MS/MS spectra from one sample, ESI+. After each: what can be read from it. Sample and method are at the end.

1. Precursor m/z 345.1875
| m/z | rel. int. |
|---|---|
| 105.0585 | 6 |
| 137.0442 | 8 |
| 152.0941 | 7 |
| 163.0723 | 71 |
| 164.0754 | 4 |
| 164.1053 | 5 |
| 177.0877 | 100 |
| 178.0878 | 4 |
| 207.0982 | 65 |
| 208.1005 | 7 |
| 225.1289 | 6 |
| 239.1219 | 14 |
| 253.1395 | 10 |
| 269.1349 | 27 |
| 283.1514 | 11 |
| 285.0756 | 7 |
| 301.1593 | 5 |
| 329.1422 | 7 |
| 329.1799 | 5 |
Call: Ion formula probably C13H25N6O5+. Another ion of the same compound would help confirm this. Elutes at 171 s.
Assigned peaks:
137.0442 C4H9O5+
163.0723 C6H7N6+
177.0877 C7H9N6+
253.1395 C10H17N6O2+ loss of C3H8O3
269.1349 C10H17N6O3+ loss of C3H8O2
283.1514 C11H19N6O3+ loss of C2H6O2
301.1593 C11H21N6O4+ loss of C2H4O

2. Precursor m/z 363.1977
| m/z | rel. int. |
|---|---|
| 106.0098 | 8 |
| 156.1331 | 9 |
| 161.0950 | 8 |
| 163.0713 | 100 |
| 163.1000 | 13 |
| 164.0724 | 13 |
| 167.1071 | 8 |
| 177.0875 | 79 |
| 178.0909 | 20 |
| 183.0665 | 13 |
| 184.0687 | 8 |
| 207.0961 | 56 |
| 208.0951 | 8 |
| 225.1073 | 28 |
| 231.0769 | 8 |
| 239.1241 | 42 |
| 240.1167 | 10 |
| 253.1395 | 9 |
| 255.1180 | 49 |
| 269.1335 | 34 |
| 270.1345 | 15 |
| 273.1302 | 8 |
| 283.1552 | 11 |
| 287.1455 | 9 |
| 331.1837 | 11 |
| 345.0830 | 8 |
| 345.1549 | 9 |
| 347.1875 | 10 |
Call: Likely formula C13H26N6O6 ([M+H]+, ion C13H27N6O6+). Elutes at 171 s.
Structure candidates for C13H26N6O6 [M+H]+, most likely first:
0.46 COCN(CO)c1nc(N(CO)COC)nc(N(COC)COC)n1
0.23 COCN(COC)c1nc(N(CO)CO)nc(N(COC)COC)n1
0.31 none of these
Assigned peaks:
177.0875 C7H9N6+
183.0665 C10H7N4+
207.0961 C7H15N2O5+
225.1073 C7H17N2O6+
239.1241 C8H19N2O6+
269.1335 C10H17N6O3+ loss of C3H10O3
273.1302 C9H17N6O4+ loss of C4H10O2
287.1455 C10H19N6O4+ loss of C3H8O2

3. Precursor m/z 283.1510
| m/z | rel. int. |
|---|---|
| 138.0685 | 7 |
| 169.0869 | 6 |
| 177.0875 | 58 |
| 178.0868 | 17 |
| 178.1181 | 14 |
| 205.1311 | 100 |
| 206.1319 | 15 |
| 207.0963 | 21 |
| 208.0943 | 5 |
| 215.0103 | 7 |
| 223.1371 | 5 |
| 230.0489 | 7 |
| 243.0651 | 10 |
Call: Formula: undetermined. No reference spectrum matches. Elutes at 172 s.

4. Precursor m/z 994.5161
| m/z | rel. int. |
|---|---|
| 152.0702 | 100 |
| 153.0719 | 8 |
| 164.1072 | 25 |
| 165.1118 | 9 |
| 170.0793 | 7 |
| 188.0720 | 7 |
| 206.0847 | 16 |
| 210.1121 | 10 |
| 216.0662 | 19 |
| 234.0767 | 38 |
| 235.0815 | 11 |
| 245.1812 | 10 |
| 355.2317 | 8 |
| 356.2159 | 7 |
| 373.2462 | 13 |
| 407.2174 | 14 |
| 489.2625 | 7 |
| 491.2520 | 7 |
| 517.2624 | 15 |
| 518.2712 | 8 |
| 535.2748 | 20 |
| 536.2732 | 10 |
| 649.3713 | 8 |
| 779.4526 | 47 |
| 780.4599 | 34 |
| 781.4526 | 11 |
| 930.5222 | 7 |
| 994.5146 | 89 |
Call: Low-mass fragments fit 164.1072 C10H14NO+, 152.0702 C8H10NO2+. Formula: undetermined. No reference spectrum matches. Elutes at 183 s.

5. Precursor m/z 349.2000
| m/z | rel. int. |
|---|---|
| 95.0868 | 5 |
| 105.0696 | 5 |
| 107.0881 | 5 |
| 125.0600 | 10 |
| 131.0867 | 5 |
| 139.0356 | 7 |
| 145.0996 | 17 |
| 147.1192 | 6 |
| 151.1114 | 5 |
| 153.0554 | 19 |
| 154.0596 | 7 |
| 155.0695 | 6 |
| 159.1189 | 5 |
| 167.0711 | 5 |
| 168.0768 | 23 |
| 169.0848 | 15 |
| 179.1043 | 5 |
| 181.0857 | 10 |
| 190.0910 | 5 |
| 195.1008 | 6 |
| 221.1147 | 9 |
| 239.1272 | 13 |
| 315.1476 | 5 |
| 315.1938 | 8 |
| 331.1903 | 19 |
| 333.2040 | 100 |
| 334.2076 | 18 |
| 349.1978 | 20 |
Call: Ion formula C20H29O5+; adduct and structure open. Elutes at 185 s.

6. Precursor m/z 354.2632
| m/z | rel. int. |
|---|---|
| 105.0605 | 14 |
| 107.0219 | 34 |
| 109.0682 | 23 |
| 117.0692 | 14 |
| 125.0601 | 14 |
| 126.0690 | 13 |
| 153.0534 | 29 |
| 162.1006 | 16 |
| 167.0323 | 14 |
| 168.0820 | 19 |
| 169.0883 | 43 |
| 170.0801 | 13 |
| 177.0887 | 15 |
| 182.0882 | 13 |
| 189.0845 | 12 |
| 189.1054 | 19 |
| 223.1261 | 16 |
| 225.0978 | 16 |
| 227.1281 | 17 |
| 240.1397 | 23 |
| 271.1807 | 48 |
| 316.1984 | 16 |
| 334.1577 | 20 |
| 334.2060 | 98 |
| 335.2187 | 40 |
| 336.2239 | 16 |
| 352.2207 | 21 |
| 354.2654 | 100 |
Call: Low-mass fragments fit 125.0601 C7H9O2+, 117.0692 C9H9+. Formula: undetermined. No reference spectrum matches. Elutes at 185 s.

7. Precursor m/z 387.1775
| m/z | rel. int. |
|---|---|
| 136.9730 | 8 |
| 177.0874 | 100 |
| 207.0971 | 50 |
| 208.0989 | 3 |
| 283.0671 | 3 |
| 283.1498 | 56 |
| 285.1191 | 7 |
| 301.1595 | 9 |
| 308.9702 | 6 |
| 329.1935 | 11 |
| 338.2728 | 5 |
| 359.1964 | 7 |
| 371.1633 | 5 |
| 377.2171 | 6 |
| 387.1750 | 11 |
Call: Ion formula probably C20H28NaO6+. Elutes at 188 s.
Assigned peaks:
177.0874 C9H14NaO2+
283.1498 C13H24NaO5+
387.1750 C20H28NaO6+ (precursor)

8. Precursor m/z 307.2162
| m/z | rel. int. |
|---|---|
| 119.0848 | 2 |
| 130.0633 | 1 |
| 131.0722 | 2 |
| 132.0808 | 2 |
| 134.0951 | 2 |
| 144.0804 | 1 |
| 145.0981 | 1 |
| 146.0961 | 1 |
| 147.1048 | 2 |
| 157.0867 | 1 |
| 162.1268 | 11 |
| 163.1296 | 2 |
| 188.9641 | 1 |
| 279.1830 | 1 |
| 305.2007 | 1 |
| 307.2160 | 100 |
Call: Ion formula probably C21H27N2+. Elutes at 189 s.
Structure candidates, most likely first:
0.30 1,3-bis(2,4,6-trimethylphenyl)-4,5-dihydroimidazol-1-ium, Cc1cc(C)c(N2C=[N+](c3c(C)cc(C)cc3C)CC2)c(C)c1 as [M]+
0.04 CCc1cc(C)cc(CC)c1N=C1CCCCc2cccnc21 as [M+H]+
0.66 none of these
Assigned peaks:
119.0848 C9H11+
131.0722 C9H9N+•
132.0808 C9H10N+
134.0951 C9H12N+
144.0804 C10H10N+
146.0961 C10H12N+
147.1048 C10H13N+•
162.1268 C11H16N+
307.2160 C21H27N2+ (precursor)

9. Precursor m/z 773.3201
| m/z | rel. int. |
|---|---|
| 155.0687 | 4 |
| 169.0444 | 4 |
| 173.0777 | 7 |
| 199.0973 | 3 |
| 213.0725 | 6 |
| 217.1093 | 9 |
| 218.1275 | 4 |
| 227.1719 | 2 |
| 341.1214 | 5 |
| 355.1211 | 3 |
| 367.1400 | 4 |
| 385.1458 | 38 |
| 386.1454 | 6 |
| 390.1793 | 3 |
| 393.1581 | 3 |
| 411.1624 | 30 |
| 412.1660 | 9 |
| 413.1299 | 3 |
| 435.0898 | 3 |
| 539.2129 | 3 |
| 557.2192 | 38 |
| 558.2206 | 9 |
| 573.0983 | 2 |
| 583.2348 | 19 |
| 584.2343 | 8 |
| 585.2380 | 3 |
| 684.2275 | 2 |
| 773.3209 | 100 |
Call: Ion formula probably C34H54NaO18+. Elutes at 193 s.
Structure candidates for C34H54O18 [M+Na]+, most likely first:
0.10 O=C(CCCCC(=O)OCCOC(=O)CCCCC(=O)OCCOC(=O)CCCCC(=O)OCCOC(=O)CCCCC(=O)OCCO)OCCO (in silico)
0.90 none of these
Assigned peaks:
173.0777 C6H14NaO4+
213.0725 C8H14NaO5+
385.1458 C16H26NaO9+
435.0898 C18H20NaO11+
539.2129 C26H35O12+
773.3209 C34H54NaO18+ (precursor)

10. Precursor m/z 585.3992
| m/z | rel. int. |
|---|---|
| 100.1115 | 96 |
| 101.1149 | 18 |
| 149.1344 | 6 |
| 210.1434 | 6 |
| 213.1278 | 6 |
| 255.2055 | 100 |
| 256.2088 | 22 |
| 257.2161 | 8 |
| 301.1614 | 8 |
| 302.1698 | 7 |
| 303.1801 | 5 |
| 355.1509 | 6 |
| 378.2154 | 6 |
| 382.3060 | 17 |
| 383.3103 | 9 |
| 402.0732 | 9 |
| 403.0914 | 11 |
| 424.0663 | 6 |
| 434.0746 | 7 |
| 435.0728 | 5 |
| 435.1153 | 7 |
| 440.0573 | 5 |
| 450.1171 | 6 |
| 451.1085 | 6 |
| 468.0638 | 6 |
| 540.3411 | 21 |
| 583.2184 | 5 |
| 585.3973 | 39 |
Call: Losses from the precursor: C2H7N to 540.3411. Low-mass fragments fit 100.1115 C6H14N+. Formula: undetermined. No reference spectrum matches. Elutes at 199 s.

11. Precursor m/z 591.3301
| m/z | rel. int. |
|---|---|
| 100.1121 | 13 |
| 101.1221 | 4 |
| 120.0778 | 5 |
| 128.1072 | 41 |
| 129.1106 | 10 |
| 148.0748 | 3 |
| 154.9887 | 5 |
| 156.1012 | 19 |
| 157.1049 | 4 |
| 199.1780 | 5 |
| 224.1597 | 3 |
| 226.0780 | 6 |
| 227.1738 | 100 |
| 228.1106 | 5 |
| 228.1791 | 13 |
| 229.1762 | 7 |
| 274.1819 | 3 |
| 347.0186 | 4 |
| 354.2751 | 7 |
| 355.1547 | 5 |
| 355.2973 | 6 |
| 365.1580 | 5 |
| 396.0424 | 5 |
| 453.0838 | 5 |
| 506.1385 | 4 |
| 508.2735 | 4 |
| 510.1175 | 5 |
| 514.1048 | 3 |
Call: Low-mass fragments fit 128.1072 C7H14NO+, 100.1121 C6H14N+. Formula: undetermined. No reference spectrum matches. Elutes at 204 s.

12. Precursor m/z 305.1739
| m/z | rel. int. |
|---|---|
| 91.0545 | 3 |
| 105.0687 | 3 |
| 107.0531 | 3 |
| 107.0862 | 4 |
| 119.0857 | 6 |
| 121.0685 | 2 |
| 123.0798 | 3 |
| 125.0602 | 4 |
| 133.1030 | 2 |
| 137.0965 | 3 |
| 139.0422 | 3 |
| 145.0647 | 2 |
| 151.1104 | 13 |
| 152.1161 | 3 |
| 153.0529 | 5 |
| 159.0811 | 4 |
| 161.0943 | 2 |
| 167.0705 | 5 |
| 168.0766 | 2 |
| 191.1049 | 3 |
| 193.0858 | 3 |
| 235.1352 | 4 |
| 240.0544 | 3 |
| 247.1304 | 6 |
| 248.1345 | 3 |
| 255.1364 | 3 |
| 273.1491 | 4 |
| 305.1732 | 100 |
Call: Ion formula probably C18H25O4+. Elutes at 220 s.

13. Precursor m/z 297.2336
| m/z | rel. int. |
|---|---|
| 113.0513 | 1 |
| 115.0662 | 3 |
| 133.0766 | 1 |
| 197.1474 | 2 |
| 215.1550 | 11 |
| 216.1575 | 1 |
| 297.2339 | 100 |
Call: Ion formula probably C18H34OP+. Elutes at 272 s.
Structure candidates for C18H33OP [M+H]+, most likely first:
0.42 dicyclohexylphosphorylcyclohexane, O=P(C1CCCCC1)(C1CCCCC1)C1CCCCC1
0.07 dicyclohexyl(cyclohexyloxy)phosphane, C1CCC(OP(C2CCCCC2)C2CCCCC2)CC1
0.05 4-dicyclohexylphosphanylcyclohexan-1-ol, OC1CCC(P(C2CCCCC2)C2CCCCC2)CC1
0.46 none of these
Assigned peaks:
133.0766 C6H14OP+
215.1550 C12H24OP+ loss of C6H10
297.2339 C18H34OP+ (precursor)

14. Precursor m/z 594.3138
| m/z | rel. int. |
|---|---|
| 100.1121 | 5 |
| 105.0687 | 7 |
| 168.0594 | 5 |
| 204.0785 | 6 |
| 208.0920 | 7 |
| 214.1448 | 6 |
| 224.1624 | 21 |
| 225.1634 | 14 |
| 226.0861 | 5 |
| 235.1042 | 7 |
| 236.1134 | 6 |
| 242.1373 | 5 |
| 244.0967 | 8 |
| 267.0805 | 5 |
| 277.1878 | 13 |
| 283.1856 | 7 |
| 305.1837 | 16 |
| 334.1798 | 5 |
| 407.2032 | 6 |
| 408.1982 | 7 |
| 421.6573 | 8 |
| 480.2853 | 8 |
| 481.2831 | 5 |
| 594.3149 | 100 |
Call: Low-mass fragments fit 105.0687 C8H9+, 100.1121 C6H14N+. Formula: undetermined. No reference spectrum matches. Elutes at 318 s.

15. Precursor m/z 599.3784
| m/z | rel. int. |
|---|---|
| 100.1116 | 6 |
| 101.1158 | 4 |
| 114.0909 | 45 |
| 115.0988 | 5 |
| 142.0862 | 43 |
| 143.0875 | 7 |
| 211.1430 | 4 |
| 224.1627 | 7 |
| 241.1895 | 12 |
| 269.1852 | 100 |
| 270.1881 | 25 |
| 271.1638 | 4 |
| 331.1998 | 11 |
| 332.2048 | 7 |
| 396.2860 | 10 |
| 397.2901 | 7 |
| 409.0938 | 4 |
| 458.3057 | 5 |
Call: Low-mass fragments fit 142.0862 C7H12NO2+, 100.1116 C6H14N+. Formula: undetermined. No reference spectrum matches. Elutes at 336 s.

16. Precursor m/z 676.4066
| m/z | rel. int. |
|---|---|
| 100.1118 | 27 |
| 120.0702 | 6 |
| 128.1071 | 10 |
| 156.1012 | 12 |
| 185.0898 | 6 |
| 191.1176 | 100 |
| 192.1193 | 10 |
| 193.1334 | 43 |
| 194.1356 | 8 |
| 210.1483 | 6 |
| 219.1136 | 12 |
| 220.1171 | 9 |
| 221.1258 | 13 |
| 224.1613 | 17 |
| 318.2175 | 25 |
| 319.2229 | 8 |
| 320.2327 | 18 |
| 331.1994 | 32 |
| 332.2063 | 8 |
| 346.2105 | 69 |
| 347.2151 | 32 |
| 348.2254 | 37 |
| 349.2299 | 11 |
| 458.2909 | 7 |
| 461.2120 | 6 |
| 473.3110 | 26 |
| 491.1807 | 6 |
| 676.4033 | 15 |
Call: Low-mass fragments fit 128.1071 C7H14NO+, 100.1118 C6H14N+. Formula: undetermined. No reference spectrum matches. Elutes at 406 s.

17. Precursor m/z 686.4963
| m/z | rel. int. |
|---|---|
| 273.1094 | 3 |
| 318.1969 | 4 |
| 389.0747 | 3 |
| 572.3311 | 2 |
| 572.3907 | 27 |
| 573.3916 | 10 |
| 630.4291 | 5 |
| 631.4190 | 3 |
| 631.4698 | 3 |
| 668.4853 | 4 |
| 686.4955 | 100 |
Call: Losses from the precursor: H2O to 668.4853. Tentative formulas, best first: C34H73NO10P+ (score 0.73, explains 71%); C39H69NNaO7+ (score 0.16, explains 71%). The first would be C34H72NO10P as [M+H]+. Under C34H73NO10P+: peaks explained: 668.4853 C34H71NO9P+, 630.4291 C30H65NO10P+, 572.3907 C27H59NO9P+, 273.1094 C9H22O7P+. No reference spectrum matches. Elutes at 422 s.

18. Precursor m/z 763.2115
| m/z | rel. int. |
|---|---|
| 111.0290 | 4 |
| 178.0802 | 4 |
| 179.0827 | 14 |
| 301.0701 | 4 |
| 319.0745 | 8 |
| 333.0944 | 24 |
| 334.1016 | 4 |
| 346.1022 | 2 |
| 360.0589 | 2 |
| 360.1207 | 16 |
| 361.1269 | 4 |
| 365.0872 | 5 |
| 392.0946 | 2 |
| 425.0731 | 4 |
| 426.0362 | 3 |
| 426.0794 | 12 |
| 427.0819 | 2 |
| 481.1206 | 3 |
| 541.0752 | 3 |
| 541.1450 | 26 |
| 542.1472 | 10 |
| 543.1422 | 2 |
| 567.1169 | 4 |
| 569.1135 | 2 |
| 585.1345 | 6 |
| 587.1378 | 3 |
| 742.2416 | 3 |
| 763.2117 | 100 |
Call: Likely formula C40H40N2O8S2 ([M+Na]+, ion C40H40N2NaO8S2+). Another ion of the same compound would help confirm this. Elutes at 445 s.
Assigned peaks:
111.0290 C2H7O5+
178.0802 C11H14S+•
763.2117 C40H40N2NaO8S2+ (precursor)

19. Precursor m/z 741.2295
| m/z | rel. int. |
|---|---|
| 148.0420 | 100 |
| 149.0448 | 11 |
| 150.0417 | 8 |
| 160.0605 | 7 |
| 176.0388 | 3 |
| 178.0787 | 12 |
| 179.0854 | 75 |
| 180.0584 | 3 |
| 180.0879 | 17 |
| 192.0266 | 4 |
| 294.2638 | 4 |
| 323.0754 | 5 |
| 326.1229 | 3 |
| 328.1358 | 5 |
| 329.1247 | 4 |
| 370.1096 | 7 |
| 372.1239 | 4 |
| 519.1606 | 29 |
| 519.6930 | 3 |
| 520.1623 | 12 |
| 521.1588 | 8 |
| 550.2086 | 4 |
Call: Likely formula C40H40N2O8S2 ([M+H]+, ion C40H41N2O8S2+). Elutes at 445 s.
Structure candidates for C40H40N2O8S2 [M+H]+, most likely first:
0.39 COC(=O)C(CCSSCCC(NC(=O)OCC1c2ccccc2-c2ccccc21)C(=O)OC)NC(=O)OCC1c2ccccc2-c2ccccc21
0.10 CCOC(=O)C(CSSCC(NC(=O)OCC1c2ccccc2-c2ccccc21)C(=O)OCC)NC(=O)OCC1c2ccccc2-c2ccccc21
0.06 COC(=O)C(NC(=O)OCC1c2ccccc2-c2ccccc21)C(C)SSC(C)C(NC(=O)OCC1c2ccccc2-c2ccccc21)C(=O)OC
0.45 none of these
Assigned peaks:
148.0420 C5H10NO2S+
160.0605 C6H10NO4+
179.0854 C14H11+
328.1358 C19H22NO2S+
370.1096 C20H20NO4S+

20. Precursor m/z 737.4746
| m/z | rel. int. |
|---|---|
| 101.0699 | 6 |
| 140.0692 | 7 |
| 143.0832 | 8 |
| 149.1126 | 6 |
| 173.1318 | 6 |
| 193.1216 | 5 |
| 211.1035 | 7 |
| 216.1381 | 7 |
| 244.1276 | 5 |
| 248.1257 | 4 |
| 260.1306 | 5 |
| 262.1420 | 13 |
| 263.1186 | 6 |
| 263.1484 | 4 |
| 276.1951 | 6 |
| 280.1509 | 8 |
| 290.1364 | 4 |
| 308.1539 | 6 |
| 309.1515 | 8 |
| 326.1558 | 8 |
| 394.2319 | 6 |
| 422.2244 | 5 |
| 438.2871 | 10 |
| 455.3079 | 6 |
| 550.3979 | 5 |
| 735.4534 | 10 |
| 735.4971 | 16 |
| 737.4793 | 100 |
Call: Low-mass fragments fit 173.1318 C13H17+, 101.0699 C4H9N2O+. Formula: undetermined. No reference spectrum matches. Elutes at 654 s.

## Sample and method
Source: Alcyonacea (coral)
Instrument: maXis 4G
Preparation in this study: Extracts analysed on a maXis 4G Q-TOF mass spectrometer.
Run details: material: coral extract; method: maXis 4G, LC-MS/MS
Dataset: SIO coral
